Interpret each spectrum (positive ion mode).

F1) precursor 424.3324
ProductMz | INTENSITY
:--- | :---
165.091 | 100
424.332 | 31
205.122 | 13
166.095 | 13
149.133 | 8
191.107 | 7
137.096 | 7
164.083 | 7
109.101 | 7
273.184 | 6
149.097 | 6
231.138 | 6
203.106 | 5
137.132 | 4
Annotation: By mass alone: 149.133 C11H17+, 109.101 C8H13+. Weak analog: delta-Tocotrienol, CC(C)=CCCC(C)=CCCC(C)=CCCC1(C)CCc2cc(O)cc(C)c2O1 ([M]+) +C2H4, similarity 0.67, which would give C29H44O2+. Elutes at 11.7 min.

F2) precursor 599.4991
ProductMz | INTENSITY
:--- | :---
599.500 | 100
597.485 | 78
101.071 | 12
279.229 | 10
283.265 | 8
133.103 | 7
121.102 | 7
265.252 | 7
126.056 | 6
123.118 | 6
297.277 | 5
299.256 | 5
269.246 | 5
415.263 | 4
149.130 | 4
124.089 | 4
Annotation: The ion is C37H68NaO4+. A better scan would help confirm this. Elutes at 11.6 min.

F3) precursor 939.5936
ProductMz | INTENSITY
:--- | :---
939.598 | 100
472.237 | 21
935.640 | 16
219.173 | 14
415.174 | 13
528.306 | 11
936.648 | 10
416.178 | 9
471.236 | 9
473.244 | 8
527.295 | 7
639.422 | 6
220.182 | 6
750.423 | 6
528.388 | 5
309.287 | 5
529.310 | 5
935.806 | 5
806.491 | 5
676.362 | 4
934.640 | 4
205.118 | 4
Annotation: [M+Na]+ of C56H84O10; a weak lead is CC(C)(C)c1cc(CCC(=O)OCC(CO)(COC(=O)CCc2cc(C(C)(C)C)c(O)c(C(C)(C)C)c2)COC(=O)CCc2cc(C(C)(C)C)c(O)c(C(C)(C)C)c2)cc(C(C)(C)C)c1O or something close to it. (p = 0.51). Elutes at 11.7 min.
Chance of each structure for C56H84O10 [M+Na]+: CC(C)(C)c1cc(CCC(=O)OCC(CO)(COC(=O)CCc2cc(C(C)(C)C)c(O)c(C(C)(C)C)c2)COC(=O)CCc2cc(C(C)(C)C)c(O)c(C(C)(C)C)c2)cc(C(C)(C)C)c1O 0.43; COCC(COC(=O)CCc1cc(C(C)C)c(O)c(C(C)(C)C)c1)(COC(=O)CCc1cc(C(C)(C)C)c(O)c(C(C)(C)C)c1)COC(=O)CCc1cc(C(C)(C)C)c(O)c(C(C)(C)C)c1 0.08; other 0.49

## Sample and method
Organism: Homo sapiens
Instrument: maXis
Study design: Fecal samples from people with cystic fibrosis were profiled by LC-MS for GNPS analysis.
Clinical group: cystic fibrosis
Material: feces
Project: CF Fecal study
